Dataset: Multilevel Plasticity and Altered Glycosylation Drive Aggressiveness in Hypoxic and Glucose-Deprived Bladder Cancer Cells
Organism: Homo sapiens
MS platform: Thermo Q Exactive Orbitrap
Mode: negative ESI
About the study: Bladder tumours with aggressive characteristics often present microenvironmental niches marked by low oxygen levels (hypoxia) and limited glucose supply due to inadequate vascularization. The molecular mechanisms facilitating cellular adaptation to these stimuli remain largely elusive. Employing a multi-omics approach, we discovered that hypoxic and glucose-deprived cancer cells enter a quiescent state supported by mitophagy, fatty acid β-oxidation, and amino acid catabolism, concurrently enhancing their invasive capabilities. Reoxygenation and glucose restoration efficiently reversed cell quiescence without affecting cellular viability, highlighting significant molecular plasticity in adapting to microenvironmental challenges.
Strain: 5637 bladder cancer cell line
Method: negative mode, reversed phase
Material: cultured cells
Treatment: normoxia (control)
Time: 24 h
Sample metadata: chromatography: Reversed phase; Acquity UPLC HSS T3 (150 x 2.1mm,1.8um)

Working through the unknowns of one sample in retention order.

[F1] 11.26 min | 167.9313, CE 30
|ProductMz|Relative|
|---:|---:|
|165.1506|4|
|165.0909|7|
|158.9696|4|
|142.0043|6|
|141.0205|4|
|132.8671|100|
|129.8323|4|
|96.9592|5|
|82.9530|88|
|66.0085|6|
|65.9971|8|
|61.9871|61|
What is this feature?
Reads as inorganic or metal-containing ion. The spectrum may be mixed.

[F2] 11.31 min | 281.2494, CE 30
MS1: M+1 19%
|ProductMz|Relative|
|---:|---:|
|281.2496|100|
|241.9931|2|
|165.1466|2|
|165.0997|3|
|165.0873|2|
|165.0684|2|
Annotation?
Best ion formula, uncertain: C18H33O2-.

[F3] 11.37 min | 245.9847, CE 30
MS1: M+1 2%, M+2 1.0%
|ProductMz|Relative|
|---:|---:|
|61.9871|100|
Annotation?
Reads as inorganic or metal-containing ion.

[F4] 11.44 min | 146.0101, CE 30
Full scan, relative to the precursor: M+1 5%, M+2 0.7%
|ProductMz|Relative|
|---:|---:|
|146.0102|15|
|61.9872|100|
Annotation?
Composition C4H4NO5-; not identified further. A better scan would help confirm this.

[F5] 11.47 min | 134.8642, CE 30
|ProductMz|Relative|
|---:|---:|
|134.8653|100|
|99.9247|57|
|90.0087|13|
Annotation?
Reads as inorganic or metal-containing ion. A better scan would help confirm this. The spectrum may be mixed.

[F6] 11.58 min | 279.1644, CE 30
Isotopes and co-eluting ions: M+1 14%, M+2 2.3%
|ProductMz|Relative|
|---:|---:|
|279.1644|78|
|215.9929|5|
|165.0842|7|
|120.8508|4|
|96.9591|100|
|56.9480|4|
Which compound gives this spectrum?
Best ion formula, uncertain: C13H27O4S-. A better scan would help confirm this.

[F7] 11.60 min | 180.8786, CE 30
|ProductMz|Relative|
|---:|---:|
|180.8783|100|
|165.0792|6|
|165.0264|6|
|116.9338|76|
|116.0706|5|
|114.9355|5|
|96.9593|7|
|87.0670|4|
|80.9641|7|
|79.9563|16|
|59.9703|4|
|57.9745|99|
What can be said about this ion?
Reads as inorganic or metal-containing ion.

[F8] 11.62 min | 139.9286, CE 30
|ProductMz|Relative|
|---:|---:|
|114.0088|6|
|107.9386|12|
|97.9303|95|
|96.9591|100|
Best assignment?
Reads as inorganic or metal-containing ion.

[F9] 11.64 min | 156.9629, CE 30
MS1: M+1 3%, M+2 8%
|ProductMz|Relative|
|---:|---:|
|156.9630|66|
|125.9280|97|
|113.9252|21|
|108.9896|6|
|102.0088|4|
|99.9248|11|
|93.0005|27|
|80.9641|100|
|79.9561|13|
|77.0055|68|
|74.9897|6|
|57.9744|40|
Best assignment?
Reads as inorganic or metal-containing ion.

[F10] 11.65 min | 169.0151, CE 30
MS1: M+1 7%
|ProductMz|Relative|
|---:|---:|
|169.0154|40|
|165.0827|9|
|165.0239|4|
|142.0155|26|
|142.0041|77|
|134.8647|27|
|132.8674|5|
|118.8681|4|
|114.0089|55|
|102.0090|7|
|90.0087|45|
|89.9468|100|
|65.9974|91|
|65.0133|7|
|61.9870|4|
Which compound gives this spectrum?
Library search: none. Formula: undetermined. Precursor loses HCN to 142.0041.

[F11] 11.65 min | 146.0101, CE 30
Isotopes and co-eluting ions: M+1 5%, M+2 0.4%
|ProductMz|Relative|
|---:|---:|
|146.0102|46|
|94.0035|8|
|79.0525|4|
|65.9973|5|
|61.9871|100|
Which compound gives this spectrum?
Composition C4H4NO5-; not identified further. A better scan would help confirm this.

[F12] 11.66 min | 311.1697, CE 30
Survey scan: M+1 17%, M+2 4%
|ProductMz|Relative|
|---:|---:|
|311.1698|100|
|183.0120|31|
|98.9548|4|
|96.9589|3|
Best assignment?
Ion C17H27O3S-, likely [M-H]- of C17H28O3S; structure open. Likely class: Benzene and substituted derivatives. A better scan would help confirm this.
Possible structures for C17H28O3S [M-H]- (probability): 4-undecan-3-ylbenzenesulfonic acid, CCCCCCCCC(CC)c1ccc(S(=O)(=O)O)cc1: 0.12; 4-undecan-6-ylbenzenesulfonic acid, CCCCCC(CCCCC)c1ccc(S(=O)(=O)O)cc1: 0.10; C11-LAS, CCCCCCC(CCCC)c1ccc(S(=O)(=O)O)cc1: 0.06; 4-undecan-2-ylbenzenesulfonic acid, CCCCCCCCCC(C)c1ccc(S(=O)(=O)O)cc1: 0.06; none of these: 0.66
Fragment ions: m/z 183.0120 C8H7O3S-; m/z 311.1698 precursor

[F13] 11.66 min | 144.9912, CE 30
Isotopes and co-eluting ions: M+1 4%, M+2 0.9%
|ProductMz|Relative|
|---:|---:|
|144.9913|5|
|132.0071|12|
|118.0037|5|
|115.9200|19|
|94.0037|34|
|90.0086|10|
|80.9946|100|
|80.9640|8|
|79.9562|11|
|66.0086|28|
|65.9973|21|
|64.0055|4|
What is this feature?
Reads as inorganic or metal-containing ion. A better scan would help confirm this.

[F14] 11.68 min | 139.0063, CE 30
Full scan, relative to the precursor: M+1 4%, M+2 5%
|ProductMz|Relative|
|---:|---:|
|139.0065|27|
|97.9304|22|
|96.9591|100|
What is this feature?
Best ion formula, uncertain: C3H7O4S-. A better scan would help confirm this.

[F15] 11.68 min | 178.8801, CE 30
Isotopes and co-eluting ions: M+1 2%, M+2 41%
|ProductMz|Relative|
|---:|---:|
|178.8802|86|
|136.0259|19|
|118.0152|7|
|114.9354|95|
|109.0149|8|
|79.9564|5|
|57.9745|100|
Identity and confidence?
Reads as inorganic or metal-containing ion.

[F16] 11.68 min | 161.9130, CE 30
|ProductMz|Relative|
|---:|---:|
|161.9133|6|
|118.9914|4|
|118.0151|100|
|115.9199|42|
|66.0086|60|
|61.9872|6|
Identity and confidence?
Reads as inorganic or metal-containing ion. The spectrum may be mixed.

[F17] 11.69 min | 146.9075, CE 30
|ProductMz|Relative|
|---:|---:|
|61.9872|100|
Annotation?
Reads as inorganic or metal-containing ion. The spectrum may be mixed.

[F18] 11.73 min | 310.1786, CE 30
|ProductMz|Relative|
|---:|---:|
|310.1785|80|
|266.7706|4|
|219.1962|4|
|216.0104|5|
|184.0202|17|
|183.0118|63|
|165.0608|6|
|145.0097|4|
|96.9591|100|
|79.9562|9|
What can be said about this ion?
Best ion formula, uncertain: C14H29O5S-. What was isolated is the M+1 isotope of that ion.

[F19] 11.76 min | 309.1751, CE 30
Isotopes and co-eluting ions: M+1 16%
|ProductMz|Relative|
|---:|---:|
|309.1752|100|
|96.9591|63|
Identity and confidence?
Best ion formula, uncertain: C14H29O5S-. A better scan would help confirm this.

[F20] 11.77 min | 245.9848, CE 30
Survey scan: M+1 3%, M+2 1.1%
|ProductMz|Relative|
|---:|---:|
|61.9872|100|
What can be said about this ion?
Reads as inorganic or metal-containing ion. A better scan would help confirm this.

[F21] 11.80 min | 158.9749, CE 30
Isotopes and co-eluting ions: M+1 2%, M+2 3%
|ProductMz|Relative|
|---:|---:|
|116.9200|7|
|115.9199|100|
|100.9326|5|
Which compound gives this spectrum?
Reads as inorganic or metal-containing ion.

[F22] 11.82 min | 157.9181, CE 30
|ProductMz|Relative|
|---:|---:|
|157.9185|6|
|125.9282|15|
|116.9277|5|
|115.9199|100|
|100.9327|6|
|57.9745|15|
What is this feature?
Reads as inorganic or metal-containing ion. The spectrum may be mixed.

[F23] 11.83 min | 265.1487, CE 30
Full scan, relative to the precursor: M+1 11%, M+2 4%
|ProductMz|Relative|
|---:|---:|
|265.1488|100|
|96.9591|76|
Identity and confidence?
Composition C12H25O4S-; not identified further. A better scan would help confirm this.

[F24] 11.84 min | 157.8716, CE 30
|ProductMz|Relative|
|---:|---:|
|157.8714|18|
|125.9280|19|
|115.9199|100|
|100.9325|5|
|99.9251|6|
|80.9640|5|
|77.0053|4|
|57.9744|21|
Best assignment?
Reads as inorganic or metal-containing ion. The spectrum may be mixed.

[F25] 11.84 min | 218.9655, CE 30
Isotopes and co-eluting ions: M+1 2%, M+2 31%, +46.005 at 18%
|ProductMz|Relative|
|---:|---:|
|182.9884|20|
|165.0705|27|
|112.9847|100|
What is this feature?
Best ion formula, uncertain: C3H2ClF6O2-. This ion alone may not settle the call.
